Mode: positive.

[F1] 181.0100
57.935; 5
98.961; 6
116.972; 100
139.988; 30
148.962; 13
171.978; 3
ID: Likely inorganic or metal-containing ion. Observed at 7.8 min.

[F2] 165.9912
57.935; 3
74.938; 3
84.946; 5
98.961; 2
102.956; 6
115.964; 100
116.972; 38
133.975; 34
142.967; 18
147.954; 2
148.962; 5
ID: Likely inorganic or metal-containing ion. Observed at 7.8 min.

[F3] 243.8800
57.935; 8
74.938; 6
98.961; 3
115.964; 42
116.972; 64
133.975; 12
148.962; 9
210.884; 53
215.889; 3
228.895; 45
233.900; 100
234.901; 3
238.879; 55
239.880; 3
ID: Likely inorganic or metal-containing ion. Observed at 7.9 min.

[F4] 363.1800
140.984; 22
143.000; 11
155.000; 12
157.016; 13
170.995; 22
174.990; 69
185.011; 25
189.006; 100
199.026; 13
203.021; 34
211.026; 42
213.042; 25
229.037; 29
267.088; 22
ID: Likely metal adduct ion. Observed at 7.9 min.

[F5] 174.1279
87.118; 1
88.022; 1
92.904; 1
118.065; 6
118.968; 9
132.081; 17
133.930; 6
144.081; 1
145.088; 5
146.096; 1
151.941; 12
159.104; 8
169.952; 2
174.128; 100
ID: [M+H]+ of C12H15N, probably 2,2,4-Trimethyl-1,2-dihydroquinoline, CC1=CC(C)(C)Nc2ccccc21. Observed at 7.9 min.
Candidates for C12H15N [M+H]+, with the chance of each: 2,2,4-Trimethyl-1,2-dihydroquinoline, CC1=CC(C)(C)Nc2ccccc21 (0.79) | not listed (0.21)

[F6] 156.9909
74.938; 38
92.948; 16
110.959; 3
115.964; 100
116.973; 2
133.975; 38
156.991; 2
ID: Likely inorganic or metal-containing ion. Observed at 7.9 min.

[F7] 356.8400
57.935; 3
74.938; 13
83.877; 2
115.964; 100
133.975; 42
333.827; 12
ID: Likely inorganic or metal-containing ion. Observed at 8.0 min.

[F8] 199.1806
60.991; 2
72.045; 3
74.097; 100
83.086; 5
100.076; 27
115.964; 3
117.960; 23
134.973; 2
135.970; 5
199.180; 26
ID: Peaks explained: 100.076 C5H10NO+, 83.086 C6H11+, 74.097 C4H12N+. Ion C11H23N2O+, likely [M+H]+ of C11H22N2O; structure open. Likely class: Organic carbonic acids and derivatives. Observed at 8.0 min.
Candidates for C11H22N2O [M+H]+, with the chance of each: 3-cyclohexyl-1,1-diethylurea, CCN(CC)C(=O)NC1CCCCC1 (0.49) | not listed (0.51)

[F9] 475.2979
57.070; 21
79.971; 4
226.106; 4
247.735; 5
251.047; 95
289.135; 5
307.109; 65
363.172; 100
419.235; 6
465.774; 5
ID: Tentatively bis(2,4-ditert-butylphenyl) hydrogen phosphate, CC(C)(C)c1ccc(OP(=O)(O)Oc2ccc(C(C)(C)C)cc2C(C)(C)C)c(C(C)(C)C)c1 (C28H43O4P, [M+H]+). Observed at 8.0 min.
Candidates for C28H43O4P [M+H]+, with the chance of each: bis(2,4-ditert-butylphenyl) hydrogen phosphate, CC(C)(C)c1ccc(OP(=O)(O)Oc2ccc(C(C)(C)C)cc2C(C)(C)C)c(C(C)(C)C)c1 (0.58) | not listed (0.42)

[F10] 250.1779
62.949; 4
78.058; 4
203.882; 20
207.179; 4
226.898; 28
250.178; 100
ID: Ion formula C13H25NNaO2+; adduct and structure open. Another ion of the same compound would help confirm this. Observed at 8.0 min.

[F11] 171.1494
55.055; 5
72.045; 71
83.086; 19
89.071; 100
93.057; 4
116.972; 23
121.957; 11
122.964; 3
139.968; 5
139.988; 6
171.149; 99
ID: Peaks explained: 89.071 C3H9N2O+, 72.045 C3H6NO+. Tentatively 3-Cyclohexyl-1,1-dimethylurea, CN(C)C(=O)NC1CCCCC1 (C9H18N2O, [M+H]+). Observed at 8.1 min.
Candidates for C9H18N2O [M+H]+, with the chance of each: 3-Cyclohexyl-1,1-dimethylurea, CN(C)C(=O)NC1CCCCC1 (0.57) | not listed (0.43)

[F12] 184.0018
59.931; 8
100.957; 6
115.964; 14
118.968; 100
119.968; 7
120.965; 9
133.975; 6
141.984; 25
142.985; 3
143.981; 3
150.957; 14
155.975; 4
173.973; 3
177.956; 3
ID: Likely inorganic or metal-containing ion. Observed at 8.1 min.

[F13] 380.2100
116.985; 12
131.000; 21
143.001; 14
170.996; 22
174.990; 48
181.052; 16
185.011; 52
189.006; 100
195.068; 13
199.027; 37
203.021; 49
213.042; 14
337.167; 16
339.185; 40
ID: Likely metal adduct ion. Observed at 8.1 min.

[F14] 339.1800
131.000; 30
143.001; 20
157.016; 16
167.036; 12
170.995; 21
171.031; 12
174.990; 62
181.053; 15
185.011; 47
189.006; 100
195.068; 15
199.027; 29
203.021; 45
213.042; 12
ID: Likely metal adduct ion. Observed at 8.1 min.

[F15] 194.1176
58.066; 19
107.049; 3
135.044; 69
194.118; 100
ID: Tentatively (4-carboxyphenyl)methyl-trimethylazanium, C[N+](C)(C)Cc1ccc(C(=O)O)cc1 (C11H16NO2, [M]+). Observed at 8.1 min.
Candidates for C11H16NO2 [M]+, with the chance of each: (4-carboxyphenyl)methyl-trimethylazanium, C[N+](C)(C)Cc1ccc(C(=O)O)cc1 (0.58) | (3-carboxyphenyl)methyl-trimethylazanium, C[N+](C)(C)Cc1cccc(C(=O)O)c1 (0.06) | not listed (0.36)

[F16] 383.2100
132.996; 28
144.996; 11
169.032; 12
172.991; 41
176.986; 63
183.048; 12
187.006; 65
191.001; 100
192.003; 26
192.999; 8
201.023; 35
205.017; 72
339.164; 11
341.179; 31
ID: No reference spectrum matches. Tentative formulas, best first: C17H35O7S+ (score 0.74, explains 73%). The first would be C17H34O7S as [M+H]+. Observed at 8.2 min.

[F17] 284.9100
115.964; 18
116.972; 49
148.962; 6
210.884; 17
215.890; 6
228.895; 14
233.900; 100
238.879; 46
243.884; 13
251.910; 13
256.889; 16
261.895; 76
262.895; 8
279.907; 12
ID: Likely inorganic or metal-containing ion. Observed at 8.3 min.

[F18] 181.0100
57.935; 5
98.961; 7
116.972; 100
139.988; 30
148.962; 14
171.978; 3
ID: Likely inorganic or metal-containing ion. Observed at 8.3 min.

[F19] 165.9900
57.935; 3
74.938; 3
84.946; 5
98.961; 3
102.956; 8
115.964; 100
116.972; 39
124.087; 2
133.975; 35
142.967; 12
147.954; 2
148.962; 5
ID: Likely inorganic or metal-containing ion. Observed at 8.3 min.

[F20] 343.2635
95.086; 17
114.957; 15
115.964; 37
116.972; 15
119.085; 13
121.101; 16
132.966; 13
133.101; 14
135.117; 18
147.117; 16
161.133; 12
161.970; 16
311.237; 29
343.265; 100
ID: Ion formula C23H35O2+; adduct and structure open. A better scan would help confirm this. Observed at 8.4 min.

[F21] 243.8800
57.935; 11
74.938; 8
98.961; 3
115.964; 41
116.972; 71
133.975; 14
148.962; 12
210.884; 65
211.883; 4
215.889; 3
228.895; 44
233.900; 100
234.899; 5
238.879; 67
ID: Likely inorganic or metal-containing ion. Observed at 8.4 min.

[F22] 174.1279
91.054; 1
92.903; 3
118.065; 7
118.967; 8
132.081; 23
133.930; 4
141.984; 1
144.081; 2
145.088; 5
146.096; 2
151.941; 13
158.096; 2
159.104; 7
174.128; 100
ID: [M+H]+ of C12H15N, probably 2,2,4-Trimethyl-1,2-dihydroquinoline, CC1=CC(C)(C)Nc2ccccc21. Observed at 8.4 min.
Candidates for C12H15N [M+H]+, with the chance of each: 2,2,4-Trimethyl-1,2-dihydroquinoline, CC1=CC(C)(C)Nc2ccccc21 (0.79) | not listed (0.21)

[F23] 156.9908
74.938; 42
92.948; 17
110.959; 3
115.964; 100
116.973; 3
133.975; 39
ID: Likely inorganic or metal-containing ion. Observed at 8.4 min.

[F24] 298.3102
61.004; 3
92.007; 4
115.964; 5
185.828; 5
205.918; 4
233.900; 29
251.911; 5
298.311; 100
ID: Likely inorganic or metal-containing ion. Observed at 8.5 min.

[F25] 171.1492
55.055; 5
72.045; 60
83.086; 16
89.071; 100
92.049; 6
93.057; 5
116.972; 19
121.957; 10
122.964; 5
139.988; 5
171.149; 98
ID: Fragment formulas: 89.071 C3H9N2O+, 72.045 C3H6NO+. Tentatively 3-Cyclohexyl-1,1-dimethylurea, CN(C)C(=O)NC1CCCCC1 (C9H18N2O, [M+H]+). Observed at 8.6 min.
Candidates for C9H18N2O [M+H]+, with the chance of each: 3-Cyclohexyl-1,1-dimethylurea, CN(C)C(=O)NC1CCCCC1 (0.57) | not listed (0.43)

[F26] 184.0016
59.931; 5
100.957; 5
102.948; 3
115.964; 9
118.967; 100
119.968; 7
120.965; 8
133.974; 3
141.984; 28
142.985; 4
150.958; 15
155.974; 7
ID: Likely inorganic or metal-containing ion. Observed at 8.6 min.

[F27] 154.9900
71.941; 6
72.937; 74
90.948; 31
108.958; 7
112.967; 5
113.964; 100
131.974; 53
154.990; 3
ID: Likely inorganic or metal-containing ion. Observed at 8.6 min.

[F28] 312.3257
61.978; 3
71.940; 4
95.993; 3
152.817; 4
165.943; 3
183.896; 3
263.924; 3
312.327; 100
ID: Tentative composition C20H42NO+. A better scan would help confirm this. Observed at 8.6 min.

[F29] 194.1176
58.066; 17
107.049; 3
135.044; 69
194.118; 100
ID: Assigned ions: 135.044 C8H7O2+, 107.049 C7H7O+, 58.066 C3H8N+. Tentatively (4-carboxyphenyl)methyl-trimethylazanium, C[N+](C)(C)Cc1ccc(C(=O)O)cc1 (C11H16NO2, [M]+). Observed at 8.6 min.
Candidates for C11H16NO2 [M]+, with the chance of each: (4-carboxyphenyl)methyl-trimethylazanium, C[N+](C)(C)Cc1ccc(C(=O)O)cc1 (0.58) | (3-carboxyphenyl)methyl-trimethylazanium, C[N+](C)(C)Cc1cccc(C(=O)O)c1 (0.06) | not listed (0.36)

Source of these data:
Organism or sample type: Mus musculus
MS platform: Q Exactive
Preparation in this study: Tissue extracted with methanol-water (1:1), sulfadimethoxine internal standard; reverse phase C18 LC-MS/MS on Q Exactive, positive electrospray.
Extract: methanol-water (1:1)
Material: liver
Method: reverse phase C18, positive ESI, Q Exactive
Title: ABX 3D Mouse Plates 1-16
MassIVE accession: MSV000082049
